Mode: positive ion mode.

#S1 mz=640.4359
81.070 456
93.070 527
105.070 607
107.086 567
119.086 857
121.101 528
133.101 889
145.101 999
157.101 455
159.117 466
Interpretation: By mass alone: 145.101 C11H13+, 119.086 C9H11+, 107.086 C8H11+, 105.070 C8H9+, 93.070 C7H9+. Observed at 8.0 min.

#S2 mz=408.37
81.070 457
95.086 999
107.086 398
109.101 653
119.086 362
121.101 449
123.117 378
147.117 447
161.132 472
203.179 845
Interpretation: Best ion formula, uncertain: C30H47+. The selected precursor is its M+1 isotope peak. Estimated probability 0.69. Observed at 7.9 min.

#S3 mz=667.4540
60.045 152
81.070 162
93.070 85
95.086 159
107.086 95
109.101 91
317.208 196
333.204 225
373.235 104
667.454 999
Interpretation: By mass alone: 109.101 C8H13+, 107.086 C8H11+, 95.086 C7H11+, 81.070 C6H9+, 60.045 C2H6NO+. Observed at 8.1 min.

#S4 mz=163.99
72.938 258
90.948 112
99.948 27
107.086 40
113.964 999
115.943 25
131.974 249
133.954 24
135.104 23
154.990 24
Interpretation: Reads as inorganic or metal-containing ion. Estimated probability 0.80. Observed at 7.7 min.

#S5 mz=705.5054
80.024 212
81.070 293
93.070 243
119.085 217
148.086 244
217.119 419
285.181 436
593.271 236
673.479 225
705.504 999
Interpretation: By mass alone: 119.085 C9H11+, 93.070 C7H9+, 81.070 C6H9+. Observed at 8.0 min.

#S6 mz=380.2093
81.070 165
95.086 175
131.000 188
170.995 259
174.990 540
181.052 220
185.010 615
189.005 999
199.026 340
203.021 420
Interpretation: Reads as metal adduct ion. Estimated probability 0.54. Observed at 7.8 min.

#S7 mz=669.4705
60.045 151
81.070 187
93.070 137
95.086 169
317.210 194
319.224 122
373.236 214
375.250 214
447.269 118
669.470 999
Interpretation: By mass alone: 95.086 C7H11+, 93.070 C7H9+, 81.070 C6H9+, 60.045 C2H6NO+. Observed at 7.7 min.

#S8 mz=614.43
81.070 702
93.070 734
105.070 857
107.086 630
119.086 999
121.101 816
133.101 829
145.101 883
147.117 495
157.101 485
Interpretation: By mass alone: 145.101 C11H13+, 119.086 C9H11+, 105.070 C8H9+, 93.070 C7H9+, 81.070 C6H9+. Observed at 8.0 min.

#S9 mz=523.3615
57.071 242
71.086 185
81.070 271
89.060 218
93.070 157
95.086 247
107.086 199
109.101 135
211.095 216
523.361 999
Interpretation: By mass alone: 107.086 C8H11+, 95.086 C7H11+, 89.060 C4H9O2+, 81.070 C6H9+, 71.086 C5H11+. Observed at 7.9 min.

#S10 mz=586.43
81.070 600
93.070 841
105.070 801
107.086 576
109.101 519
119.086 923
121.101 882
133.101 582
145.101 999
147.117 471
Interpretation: By mass alone: 145.101 C11H13+, 119.086 C9H11+, 105.070 C8H9+, 93.070 C7H9+, 81.070 C6H9+. Observed at 8.1 min.

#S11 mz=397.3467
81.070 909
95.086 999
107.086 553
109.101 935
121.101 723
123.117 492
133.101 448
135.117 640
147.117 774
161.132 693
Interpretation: By mass alone: 161.132 C12H17+, 147.117 C11H15+, 109.101 C8H13+, 95.086 C7H11+, 81.070 C6H9+. Observed at 7.8 min.

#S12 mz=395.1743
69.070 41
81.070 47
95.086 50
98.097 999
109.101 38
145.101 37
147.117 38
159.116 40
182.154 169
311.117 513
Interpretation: By mass alone: 98.097 C6H12N+, 95.086 C7H11+. Observed at 8.1 min.

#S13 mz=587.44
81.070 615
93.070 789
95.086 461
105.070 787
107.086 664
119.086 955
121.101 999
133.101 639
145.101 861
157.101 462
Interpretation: By mass alone: 145.101 C11H13+, 119.086 C9H11+, 107.086 C8H11+, 105.070 C8H9+, 93.070 C7H9+. Observed at 8.1 min.

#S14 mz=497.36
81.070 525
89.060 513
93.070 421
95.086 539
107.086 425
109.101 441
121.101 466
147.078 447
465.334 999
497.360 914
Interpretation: By mass alone: 109.101 C8H13+, 107.086 C8H11+, 95.086 C7H11+, 89.060 C4H9O2+, 81.070 C6H9+. Observed at 7.8 min.

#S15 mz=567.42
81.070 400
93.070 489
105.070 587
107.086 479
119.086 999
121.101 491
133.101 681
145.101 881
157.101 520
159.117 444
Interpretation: By mass alone: 157.101 C12H13+, 145.101 C11H13+, 119.086 C9H11+, 105.070 C8H9+, 93.070 C7H9+. Observed at 8.1 min.

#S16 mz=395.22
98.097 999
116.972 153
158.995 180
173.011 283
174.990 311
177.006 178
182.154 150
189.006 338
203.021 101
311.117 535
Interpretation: By mass alone: 98.097 C6H12N+. Observed at 7.7 min.

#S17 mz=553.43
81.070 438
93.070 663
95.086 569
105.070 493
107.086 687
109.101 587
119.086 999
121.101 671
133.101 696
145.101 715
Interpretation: By mass alone: 145.101 C11H13+, 119.086 C9H11+, 109.101 C8H13+, 107.086 C8H11+, 93.070 C7H9+. Observed at 8.0 min.

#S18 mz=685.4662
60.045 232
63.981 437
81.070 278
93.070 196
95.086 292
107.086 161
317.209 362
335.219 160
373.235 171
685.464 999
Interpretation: By mass alone: 107.086 C8H11+, 95.086 C7H11+, 93.070 C7H9+, 81.070 C6H9+, 60.045 C2H6NO+. Observed at 7.7 min.

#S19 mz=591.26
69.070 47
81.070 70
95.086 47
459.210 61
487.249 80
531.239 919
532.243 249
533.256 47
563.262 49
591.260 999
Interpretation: By mass alone: 95.086 C7H11+, 81.070 C6H9+, 69.070 C5H9+. Observed at 7.7 min.

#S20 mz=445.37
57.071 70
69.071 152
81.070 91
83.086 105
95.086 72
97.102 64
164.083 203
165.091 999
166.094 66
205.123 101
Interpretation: By mass alone: 95.086 C7H11+, 83.086 C6H11+, 81.070 C6H9+, 69.071 C5H9+, 57.071 C4H9+. Observed at 8.2 min.

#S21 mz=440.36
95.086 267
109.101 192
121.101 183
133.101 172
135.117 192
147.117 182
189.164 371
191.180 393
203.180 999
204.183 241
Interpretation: Best ion formula, uncertain: C30H47O2+. The selected precursor is its M+1 isotope peak. Estimated probability 0.84. Observed at 7.7 min.

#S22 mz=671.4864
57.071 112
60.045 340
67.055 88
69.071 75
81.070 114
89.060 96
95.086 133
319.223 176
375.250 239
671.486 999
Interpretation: By mass alone: 95.086 C7H11+, 89.060 C4H9O2+, 81.070 C6H9+, 60.045 C2H6NO+, 57.071 C4H9+. Observed at 7.9 min.

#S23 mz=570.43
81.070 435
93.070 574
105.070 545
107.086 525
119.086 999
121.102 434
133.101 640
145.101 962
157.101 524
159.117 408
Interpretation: By mass alone: 145.101 C11H13+, 119.086 C9H11+, 107.086 C8H11+, 105.070 C8H9+, 93.070 C7H9+. Observed at 8.0 min.

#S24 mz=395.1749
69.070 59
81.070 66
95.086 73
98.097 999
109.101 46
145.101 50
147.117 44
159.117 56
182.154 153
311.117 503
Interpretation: By mass alone: 159.117 C12H15+, 98.097 C6H12N+, 95.086 C7H11+, 81.070 C6H9+, 69.070 C5H9+. Observed at 7.7 min.

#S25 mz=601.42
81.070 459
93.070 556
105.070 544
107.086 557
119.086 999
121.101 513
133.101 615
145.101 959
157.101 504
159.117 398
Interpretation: By mass alone: 145.101 C11H13+, 119.086 C9H11+, 107.086 C8H11+, 105.070 C8H9+, 93.070 C7H9+. Observed at 8.0 min.

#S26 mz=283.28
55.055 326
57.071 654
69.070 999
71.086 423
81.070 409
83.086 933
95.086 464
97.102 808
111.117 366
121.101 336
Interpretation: By mass alone: 83.086 C6H11+, 81.070 C6H9+, 71.086 C5H11+, 69.070 C5H9+, 57.071 C4H9+. Observed at 7.9 min.

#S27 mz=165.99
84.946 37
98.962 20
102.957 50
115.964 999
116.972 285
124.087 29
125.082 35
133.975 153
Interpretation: Reads as inorganic or metal-containing ion. Estimated probability 0.80. Observed at 8.0 min.

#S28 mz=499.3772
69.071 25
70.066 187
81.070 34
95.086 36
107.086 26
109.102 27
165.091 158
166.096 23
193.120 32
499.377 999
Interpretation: By mass alone: 109.102 C8H13+, 107.086 C8H11+, 95.086 C7H11+, 81.070 C6H9+, 70.066 C4H8N+. Observed at 8.1 min.

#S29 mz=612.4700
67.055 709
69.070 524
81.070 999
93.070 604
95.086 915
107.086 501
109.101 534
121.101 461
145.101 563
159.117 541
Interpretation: Ion formula C39H63O5+; adduct and structure open. The selected precursor is its M+1 isotope peak. Estimated probability 0.94. Observed at 7.7 min.

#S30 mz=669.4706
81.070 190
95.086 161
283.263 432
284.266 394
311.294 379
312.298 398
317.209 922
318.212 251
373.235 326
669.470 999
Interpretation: By mass alone: 95.086 C7H11+, 81.070 C6H9+. Observed at 8.0 min.

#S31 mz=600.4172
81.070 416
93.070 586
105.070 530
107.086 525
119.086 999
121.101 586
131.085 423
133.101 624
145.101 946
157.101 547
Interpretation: By mass alone: 157.101 C12H13+, 145.101 C11H13+, 119.086 C9H11+, 105.070 C8H9+, 93.070 C7H9+. Observed at 8.0 min.

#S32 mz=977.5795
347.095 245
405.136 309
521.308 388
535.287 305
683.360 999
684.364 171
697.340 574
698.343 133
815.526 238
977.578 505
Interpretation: Unknown. Observed at 7.8 min.

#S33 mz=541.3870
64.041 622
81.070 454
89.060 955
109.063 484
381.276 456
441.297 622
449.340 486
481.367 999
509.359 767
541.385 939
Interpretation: By mass alone: 89.060 C4H9O2+, 81.070 C6H9+. Observed at 7.8 min.

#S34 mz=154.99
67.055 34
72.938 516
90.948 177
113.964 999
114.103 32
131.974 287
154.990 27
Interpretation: Reads as inorganic or metal-containing ion. Estimated probability 0.80. Observed at 7.9 min.

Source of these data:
Organism: Euphorbiaceae
Acquired on: Q-Exactive Plus
Preparation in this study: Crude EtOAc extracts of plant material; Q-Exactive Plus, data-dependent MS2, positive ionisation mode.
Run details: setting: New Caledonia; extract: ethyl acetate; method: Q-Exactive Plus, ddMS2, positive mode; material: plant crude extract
Project: New Caledonian Euphorbiaceae part1
